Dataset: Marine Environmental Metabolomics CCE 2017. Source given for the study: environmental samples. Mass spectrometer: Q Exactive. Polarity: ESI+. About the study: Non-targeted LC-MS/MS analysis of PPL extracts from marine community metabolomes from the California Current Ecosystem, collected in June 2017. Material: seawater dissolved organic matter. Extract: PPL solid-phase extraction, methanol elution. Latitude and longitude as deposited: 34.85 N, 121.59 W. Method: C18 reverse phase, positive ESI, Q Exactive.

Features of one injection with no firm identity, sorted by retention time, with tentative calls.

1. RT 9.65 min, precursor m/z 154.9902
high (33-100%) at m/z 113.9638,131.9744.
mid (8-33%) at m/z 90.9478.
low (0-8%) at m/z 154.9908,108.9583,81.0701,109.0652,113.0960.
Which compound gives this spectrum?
Probably not a sample metabolite as such: iron adduct ion, FeC4H7N2O+. Estimated probability 0.92.

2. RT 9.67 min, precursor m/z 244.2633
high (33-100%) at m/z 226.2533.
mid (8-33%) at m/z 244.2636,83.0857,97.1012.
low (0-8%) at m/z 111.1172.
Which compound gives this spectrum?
Tentatively the lipid SPB 15:0;O (C15H33NO, [M+H]+). Estimated probability 0.59.
Peak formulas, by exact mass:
  244.2636: C15H34NO+ precursor
  226.2533: C15H32N+ (H2O lost)
  97.1012: C7H13+
  83.0857: C6H11+

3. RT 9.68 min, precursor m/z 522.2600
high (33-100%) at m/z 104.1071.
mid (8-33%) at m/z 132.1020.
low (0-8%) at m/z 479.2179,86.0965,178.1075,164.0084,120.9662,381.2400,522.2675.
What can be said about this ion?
Tentatively the lipid LPE 20:5 (C25H42NO7P, [M+Na]+). Estimated probability 0.53.
Peak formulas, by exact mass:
  479.2179: C23H37NaO7P+ (C2H5N lost)
  178.1075: C7H16NO4+
  164.0084: C2H8NNaO4P+
  132.1020: C6H14NO2+
  104.1071: C5H14NO+
  86.0965: C5H12N+

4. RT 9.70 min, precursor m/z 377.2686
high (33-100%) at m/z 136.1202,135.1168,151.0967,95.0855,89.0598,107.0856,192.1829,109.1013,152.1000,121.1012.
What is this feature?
C23H37O4+; most likely C23H36O4 as [M+H]+. No structure assigned. Estimated probability 0.79.
Peak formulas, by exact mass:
  151.0967: C6H15O4+
  135.1168: C10H15+
  121.1012: C9H13+
  109.1013: C8H13+
  107.0856: C8H11+
  95.0855: C7H11+

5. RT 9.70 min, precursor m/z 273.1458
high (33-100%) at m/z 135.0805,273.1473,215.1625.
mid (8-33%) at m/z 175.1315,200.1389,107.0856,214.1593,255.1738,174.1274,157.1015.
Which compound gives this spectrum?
Composition C15H22NaO3+; not identified further. This scan alone may not settle the call.

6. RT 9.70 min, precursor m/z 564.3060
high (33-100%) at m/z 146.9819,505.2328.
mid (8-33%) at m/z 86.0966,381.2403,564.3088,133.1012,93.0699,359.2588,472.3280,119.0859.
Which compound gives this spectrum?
Probably LPC 20:5, C28H48NO7P, as [M+Na]+. Estimated probability 0.79.
Peak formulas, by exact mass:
  564.3088: C28H48NNaO7P+ precursor
  505.2328: C25H39NaO7P+ (C3H9N lost)
  359.2588: C23H35O3+
  146.9819: C2H5NaO4P+
  119.0859: C9H11+
  93.0699: C7H9+
  86.0966: C5H12N+

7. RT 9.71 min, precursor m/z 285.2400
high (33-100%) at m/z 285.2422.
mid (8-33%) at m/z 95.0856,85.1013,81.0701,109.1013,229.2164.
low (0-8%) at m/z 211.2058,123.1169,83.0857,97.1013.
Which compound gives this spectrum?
By mass alone: 85.1013 C6H13+, 83.0857 C6H11+, 81.0701 C6H9+.

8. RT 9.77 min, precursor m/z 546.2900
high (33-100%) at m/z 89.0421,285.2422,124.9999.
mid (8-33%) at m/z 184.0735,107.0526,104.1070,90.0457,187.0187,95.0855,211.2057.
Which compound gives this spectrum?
By mass alone: 104.1070 C5H14NO+, 95.0855 C7H11+.

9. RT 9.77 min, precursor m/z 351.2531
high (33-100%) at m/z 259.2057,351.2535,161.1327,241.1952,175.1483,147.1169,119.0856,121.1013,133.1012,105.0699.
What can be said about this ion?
Probably MG 18:4, C21H34O4, as [M+H]+. Estimated probability 0.72.
Peak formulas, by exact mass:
  351.2535: C21H35O4+ precursor
  259.2057: C18H27O+ (C3H8O3 lost)
  241.1952: C18H25+
  175.1483: C13H19+
  161.1327: C12H17+
  147.1169: C11H15+
  121.1013: C9H13+
  119.0856: C9H11+
  105.0699: C8H9+

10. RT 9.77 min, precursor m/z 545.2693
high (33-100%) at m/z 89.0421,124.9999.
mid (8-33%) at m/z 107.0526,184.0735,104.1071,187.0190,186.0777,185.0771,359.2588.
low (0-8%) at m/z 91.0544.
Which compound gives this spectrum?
Ion formula probably C23H46O12P+. The call may need more than this one scan. Some main peaks are unassigned, so the spectrum may be mixed.

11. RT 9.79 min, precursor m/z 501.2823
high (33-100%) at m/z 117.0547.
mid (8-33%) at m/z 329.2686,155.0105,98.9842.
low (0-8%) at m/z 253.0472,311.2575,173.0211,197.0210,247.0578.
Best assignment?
Tentatively the lipid LPG 16:0;O (C22H45O10P, [M+H]+). Estimated probability 0.63.
Peak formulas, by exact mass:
  329.2686: C19H37O4+
  311.2575: C19H35O3+
  253.0472: C8H14O7P+
  197.0210: C5H10O6P+
  173.0211: C3H10O6P+
  155.0105: C3H8O5P+
  117.0547: C5H9O3+
  98.9842: H4O4P+

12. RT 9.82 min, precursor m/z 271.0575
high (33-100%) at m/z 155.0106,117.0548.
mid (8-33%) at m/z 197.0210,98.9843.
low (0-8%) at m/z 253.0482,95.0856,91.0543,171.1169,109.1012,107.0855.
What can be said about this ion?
Candidate ion formulas, none certain: C8H16O8P+ (76% of fragment height); C13H12NaO5+ (76% of fragment height). Under C8H16O8P+: assigned ions: 197.0210 C5H10O6P+, 155.0106 C3H8O5P+, 117.0548 C5H9O3+, 98.9843 H4O4P+.

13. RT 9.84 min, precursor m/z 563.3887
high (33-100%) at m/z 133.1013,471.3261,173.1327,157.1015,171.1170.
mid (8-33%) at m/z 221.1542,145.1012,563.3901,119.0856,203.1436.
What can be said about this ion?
C40H51O2+; most likely C40H50O2 as [M+H]+. No structure assigned. Likely class: Prenol lipids. Estimated probability 0.80.
Peak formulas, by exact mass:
  563.3901: C40H51O2+ precursor
  471.3261: C33H43O2+ (C7H8 lost)
  221.1542: C14H21O2+
  203.1436: C14H19O+
  173.1327: C13H17+
  171.1170: C13H15+
  157.1015: C12H13+
  119.0856: C9H11+

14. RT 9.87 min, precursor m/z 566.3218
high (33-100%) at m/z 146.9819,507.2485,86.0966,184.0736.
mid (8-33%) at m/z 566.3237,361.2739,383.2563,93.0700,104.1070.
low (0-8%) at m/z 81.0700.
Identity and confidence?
C28H50NNaO7P+; most likely C28H50NO7P as [M+Na]+. No structure assigned. Likely class: Glycerophospholipids. Estimated probability 0.95.
Peak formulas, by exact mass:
  566.3237: C28H50NNaO7P+ precursor
  507.2485: C25H41NaO7P+ (C3H9N lost)
  361.2739: C23H37O3+
  146.9819: C2H5NaO4P+
  104.1070: C5H14NO+
  93.0700: C7H9+
  86.0966: C5H12N+
  81.0700: C6H9+

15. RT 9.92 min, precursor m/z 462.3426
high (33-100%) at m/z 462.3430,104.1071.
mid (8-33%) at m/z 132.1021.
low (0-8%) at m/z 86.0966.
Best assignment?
[M+H]+ of C24H47NO7; a weak lead is LDGCC 14:0, CCCCCCCCCCCCCC(=O)OCC(O)COC(OCC[N+](C)(C)C)C(=O)[O-] or something close to it. Estimated probability 0.63.
Peak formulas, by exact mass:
  462.3430: C24H48NO7+ precursor
  132.1021: C6H14NO2+
  104.1071: C5H14NO+
Chance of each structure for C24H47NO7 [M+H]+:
  63% LDGCC 14:0, CCCCCCCCCCCCCC(=O)OCC(O)COC(OCC[N+](C)(C)C)C(=O)[O-]
  37% none of these
